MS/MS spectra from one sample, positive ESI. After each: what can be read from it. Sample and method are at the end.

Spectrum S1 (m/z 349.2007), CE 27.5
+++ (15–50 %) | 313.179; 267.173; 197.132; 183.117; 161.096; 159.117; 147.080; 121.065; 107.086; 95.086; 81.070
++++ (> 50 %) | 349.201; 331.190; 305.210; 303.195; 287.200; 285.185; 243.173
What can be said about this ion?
Likely formula C20H28O5 ([M+H]+, ion C20H29O5+).
Peaks: 81.070 C6H9+ | 95.086 C7H11+ | 107.086 C8H11+ | 121.065 C8H9O+ | 147.080 C10H11O+ | 159.117 C12H15+ | 161.096 C11H13O+ | 183.117 C14H15+ | 197.132 C15H17+ | 243.173 C17H23O+ | 267.173 C19H23O+ loss of CH6O4 | 285.185 C19H25O2+ loss of CH2O2 + H2O | 287.200 C19H27O2+ loss of CH2O3 | 303.195 C19H27O3+ loss of CH2O2 | 305.210 C19H29O3+ loss of CO2 | 313.179 C20H25O3+ loss of 2 H2O | 331.190 C20H27O4+ loss of H2O | 349.201 C20H29O5+ (precursor)

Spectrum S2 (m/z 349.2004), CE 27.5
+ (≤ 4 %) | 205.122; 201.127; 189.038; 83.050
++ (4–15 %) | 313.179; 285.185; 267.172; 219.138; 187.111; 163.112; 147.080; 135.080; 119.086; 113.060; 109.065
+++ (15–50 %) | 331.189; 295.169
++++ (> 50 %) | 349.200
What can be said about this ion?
Likely formula C20H28O5 ([M+H]+, ion C20H29O5+).
Peaks: 83.050 C5H7O+ | 109.065 C7H9O+ | 113.060 C6H9O2+ | 119.086 C9H11+ | 135.080 C9H11O+ | 147.080 C10H11O+ | 163.112 C11H15O+ | 187.111 C13H15O+ | 201.127 C14H17O+ | 205.122 C13H17O2+ | 219.138 C14H19O2+ | 285.185 C19H25O2+ loss of CH2O2 + H2O | 295.169 C20H23O2+ loss of 3 H2O | 313.179 C20H25O3+ loss of 2 H2O | 349.200 C20H29O5+ (precursor)

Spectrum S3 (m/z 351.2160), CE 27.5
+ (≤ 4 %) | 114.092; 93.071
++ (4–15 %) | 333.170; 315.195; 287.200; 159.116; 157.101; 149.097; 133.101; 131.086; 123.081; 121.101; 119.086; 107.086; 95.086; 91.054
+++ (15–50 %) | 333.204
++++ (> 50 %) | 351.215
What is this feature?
Neutral losses: 2 H2O to 315.195, CH2O2 + H2O to 287.200. By mass alone: 159.116 C12H15+, 157.101 C12H13+, 149.097 C10H13O+, 133.101 C10H13+, 131.086 C10H11+, 123.081 C8H11O+, 121.101 C9H13+, 119.086 C9H11+, 114.092 C6H12NO+, 107.086 C8H11+, 95.086 C7H11+, 93.071 C7H9+, 91.054 C7H7+. Commonly read as 91.054 (benzyl or tropylium), though other structures fit.

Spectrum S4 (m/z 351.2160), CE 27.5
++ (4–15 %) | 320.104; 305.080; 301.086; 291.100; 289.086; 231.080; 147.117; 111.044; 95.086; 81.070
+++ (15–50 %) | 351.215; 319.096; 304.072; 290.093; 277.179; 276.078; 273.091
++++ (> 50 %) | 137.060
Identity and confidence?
Composition C20H31O5+; not identified further.

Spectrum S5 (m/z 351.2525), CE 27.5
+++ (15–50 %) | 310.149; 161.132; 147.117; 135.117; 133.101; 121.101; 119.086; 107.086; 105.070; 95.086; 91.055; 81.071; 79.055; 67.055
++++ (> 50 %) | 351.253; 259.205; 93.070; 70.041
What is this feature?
Likely formula C21H34O4 ([M+H]+, ion C21H35O4+).
Peaks: 67.055 C5H7+ | 79.055 C6H7+ | 81.071 C6H9+ | 91.055 C7H7+ | 93.070 C7H9+ | 95.086 C7H11+ | 105.070 C8H9+ | 107.086 C8H11+ | 119.086 C9H11+ | 121.101 C9H13+ | 133.101 C10H13+ | 135.117 C10H15+ | 147.117 C11H15+ | 161.132 C12H17+ | 259.205 C18H27O+ loss of C3H8O3 | 351.253 C21H35O4+ (precursor)

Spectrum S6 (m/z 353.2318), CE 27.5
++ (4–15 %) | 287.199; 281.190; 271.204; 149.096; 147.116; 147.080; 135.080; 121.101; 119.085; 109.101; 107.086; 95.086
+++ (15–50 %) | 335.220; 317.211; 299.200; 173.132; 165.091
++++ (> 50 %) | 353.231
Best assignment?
Likely formula C20H32O5 ([M+H]+, ion C20H33O5+).
Peaks: 95.086 C7H11+ | 107.086 C8H11+ | 109.101 C8H13+ | 119.085 C9H11+ | 121.101 C9H13+ | 135.080 C9H11O+ | 147.080 C10H11O+ | 147.116 C11H15+ | 149.096 C10H13O+ | 165.091 C10H13O2+ | 173.132 C13H17+ | 281.190 C20H25O+ loss of H8O4 | 299.200 C20H27O2+ loss of 3 H2O | 317.211 C20H29O3+ loss of 2 H2O | 353.231 C20H33O5+ (precursor)

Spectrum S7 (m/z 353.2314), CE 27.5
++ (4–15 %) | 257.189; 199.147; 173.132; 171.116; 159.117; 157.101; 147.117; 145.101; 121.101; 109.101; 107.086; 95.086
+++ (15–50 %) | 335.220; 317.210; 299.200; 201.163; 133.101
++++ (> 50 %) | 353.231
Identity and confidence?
Likely formula C20H32O5 ([M+H]+, ion C20H33O5+).
Chance of each structure for C20H32O5 [M+H]+: 6% CC1(C(O)CO)CCC2(C)C3=CC(=O)C(O)C(C)(CO)C3CCC2C1 | 5% CC12CCC(O)C(C)(C)C1CCC1=C2C(=O)CC(C)(C(O)CO)C1O | 5% CC1(C(O)CO)C=C2CCC3C(C)(C)C(O)C(=O)CC3(C)C2C(O)C1 | 4% Botryotin G, CC1(O)CC2(O)CC(=O)C3C(C)(C)C(O)CCC3(C)C23CCC1C3O | 80% other
Peaks: 95.086 C7H11+ | 107.086 C8H11+ | 109.101 C8H13+ | 121.101 C9H13+ | 133.101 C10H13+ | 145.101 C11H13+ | 147.117 C11H15+ | 157.101 C12H13+ | 159.117 C12H15+ | 173.132 C13H17+ | 201.163 C15H21+ | 299.200 C20H27O2+ loss of 3 H2O | 317.210 C20H29O3+ loss of 2 H2O | 353.231 C20H33O5+ (precursor)

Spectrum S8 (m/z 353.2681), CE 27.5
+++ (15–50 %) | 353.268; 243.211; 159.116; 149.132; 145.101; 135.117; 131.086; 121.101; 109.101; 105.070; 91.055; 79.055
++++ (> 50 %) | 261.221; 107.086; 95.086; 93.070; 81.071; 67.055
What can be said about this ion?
A weak lead: MG 18:3, C21H36O4, [M+H]+.
Peaks: 67.055 C5H7+ | 79.055 C6H7+ | 81.071 C6H9+ | 91.055 C7H7+ | 93.070 C7H9+ | 95.086 C7H11+ | 105.070 C8H9+ | 107.086 C8H11+ | 109.101 C8H13+ | 121.101 C9H13+ | 131.086 C10H11+ | 135.117 C10H15+ | 145.101 C11H13+ | 149.132 C11H17+ | 159.116 C12H15+ | 243.211 C18H27+ | 261.221 C18H29O+ loss of C3H8O3 | 353.268 C21H37O4+ (precursor)

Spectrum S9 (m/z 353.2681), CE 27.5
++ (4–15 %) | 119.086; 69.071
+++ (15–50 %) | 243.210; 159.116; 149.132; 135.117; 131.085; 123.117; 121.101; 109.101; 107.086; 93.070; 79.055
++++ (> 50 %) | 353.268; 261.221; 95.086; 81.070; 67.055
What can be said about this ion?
A weak lead: MG 18:3, C21H36O4, [M+H]+.
Peaks: 67.055 C5H7+ | 69.071 C5H9+ | 79.055 C6H7+ | 81.070 C6H9+ | 93.070 C7H9+ | 95.086 C7H11+ | 107.086 C8H11+ | 109.101 C8H13+ | 119.086 C9H11+ | 121.101 C9H13+ | 123.117 C9H15+ | 131.085 C10H11+ | 135.117 C10H15+ | 149.132 C11H17+ | 159.116 C12H15+ | 243.210 C18H27+ | 261.221 C18H29O+ loss of C3H8O3 | 353.268 C21H37O4+ (precursor)

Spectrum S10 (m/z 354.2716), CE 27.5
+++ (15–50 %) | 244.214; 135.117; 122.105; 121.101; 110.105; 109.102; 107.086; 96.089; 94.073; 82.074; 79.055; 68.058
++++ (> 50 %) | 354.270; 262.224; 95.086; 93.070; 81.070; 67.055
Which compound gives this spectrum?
By mass alone: 135.117 C10H15+, 121.101 C9H13+, 109.102 C8H13+, 107.086 C8H11+, 95.086 C7H11+, 93.070 C7H9+, 81.070 C6H9+, 79.055 C6H7+, 67.055 C5H7+.

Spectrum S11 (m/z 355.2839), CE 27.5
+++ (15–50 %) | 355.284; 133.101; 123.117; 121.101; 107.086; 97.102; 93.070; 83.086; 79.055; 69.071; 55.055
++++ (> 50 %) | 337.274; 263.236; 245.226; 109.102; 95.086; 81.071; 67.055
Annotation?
Likely formula C21H38O4 ([M+H]+, ion C21H39O4+).
Peaks: 55.055 C4H7+ | 67.055 C5H7+ | 69.071 C5H9+ | 79.055 C6H7+ | 81.071 C6H9+ | 83.086 C6H11+ | 93.070 C7H9+ | 95.086 C7H11+ | 97.102 C7H13+ | 107.086 C8H11+ | 109.102 C8H13+ | 121.101 C9H13+ | 123.117 C9H15+ | 133.101 C10H13+ | 245.226 C18H29+ | 263.236 C18H31O+ loss of C3H8O3 | 337.274 C21H37O3+ loss of H2O | 355.284 C21H39O4+ (precursor)

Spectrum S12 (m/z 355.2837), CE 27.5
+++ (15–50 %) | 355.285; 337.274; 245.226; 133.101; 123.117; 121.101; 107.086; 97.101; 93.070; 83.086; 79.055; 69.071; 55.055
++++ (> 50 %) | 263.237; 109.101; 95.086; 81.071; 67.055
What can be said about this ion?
Likely formula C21H38O4 ([M+H]+, ion C21H39O4+).
Peaks: 55.055 C4H7+ | 67.055 C5H7+ | 69.071 C5H9+ | 79.055 C6H7+ | 81.071 C6H9+ | 83.086 C6H11+ | 93.070 C7H9+ | 95.086 C7H11+ | 97.101 C7H13+ | 107.086 C8H11+ | 109.101 C8H13+ | 121.101 C9H13+ | 123.117 C9H15+ | 133.101 C10H13+ | 245.226 C18H29+ | 263.237 C18H31O+ loss of C3H8O3 | 337.274 C21H37O3+ loss of H2O | 355.285 C21H39O4+ (precursor)

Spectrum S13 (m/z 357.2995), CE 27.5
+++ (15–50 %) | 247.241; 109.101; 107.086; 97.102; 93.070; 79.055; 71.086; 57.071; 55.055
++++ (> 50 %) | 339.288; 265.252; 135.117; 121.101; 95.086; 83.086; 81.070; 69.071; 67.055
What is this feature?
A weak lead: MG 18:1, C21H40O4, [M+H]+.
Peaks: 55.055 C4H7+ | 57.071 C4H9+ | 67.055 C5H7+ | 69.071 C5H9+ | 71.086 C5H11+ | 79.055 C6H7+ | 81.070 C6H9+ | 83.086 C6H11+ | 93.070 C7H9+ | 95.086 C7H11+ | 97.102 C7H13+ | 107.086 C8H11+ | 109.101 C8H13+ | 121.101 C9H13+ | 135.117 C10H15+ | 247.241 C18H31+ | 265.252 C18H33O+ loss of C3H8O3 | 339.288 C21H39O3+ loss of H2O

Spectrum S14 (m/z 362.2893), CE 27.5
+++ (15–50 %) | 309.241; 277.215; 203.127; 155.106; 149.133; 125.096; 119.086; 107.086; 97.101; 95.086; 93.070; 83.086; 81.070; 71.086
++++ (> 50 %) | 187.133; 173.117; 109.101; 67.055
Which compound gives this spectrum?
Likely formula C19H36O5 ([M+NH4]+, ion C19H40NO5+).
Peaks: 67.055 C5H7+ | 71.086 C5H11+ | 81.070 C6H9+ | 83.086 C6H11+ | 93.070 C7H9+ | 95.086 C7H11+ | 97.101 C7H13+ | 107.086 C8H11+ | 109.101 C8H13+ | 119.086 C9H11+ | 125.096 C8H13O+ | 149.133 C11H17+ | 155.106 C9H15O2+ | 173.117 C9H17O3+ | 187.133 C10H19O3+ | 203.127 C10H19O4+ | 277.215 C18H29O2+ loss of CH11NO3

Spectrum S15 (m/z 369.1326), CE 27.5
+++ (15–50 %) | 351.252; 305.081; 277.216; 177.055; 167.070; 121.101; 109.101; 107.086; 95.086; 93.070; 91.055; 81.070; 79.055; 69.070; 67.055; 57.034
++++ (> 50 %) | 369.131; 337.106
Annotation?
Candidate ion formulas, none certain: C21H21O6+, score 0.85. If right, neutral C21H20O6, [M+H]+. Under C21H21O6+: fragments: 337.106 C20H17O5+, 305.081 C19H13O4+, 177.055 C10H9O3+, 167.070 C9H11O3+, 121.101 C9H13+, 109.101 C8H13+, 107.086 C8H11+, 95.086 C7H11+, 93.070 C7H9+, 91.055 C7H7+, 81.070 C6H9+, 79.055 C6H7+, 69.070 C5H9+, 67.055 C5H7+, 57.034 C3H5O+. Neutral losses: CH4O to 337.106.

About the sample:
Organism listed for the study: Oryza sativa
Mass spectrometer: Q Exactive
Dataset: Reference metabolome of Oryza sativa, several tissues, redundant spectra removed
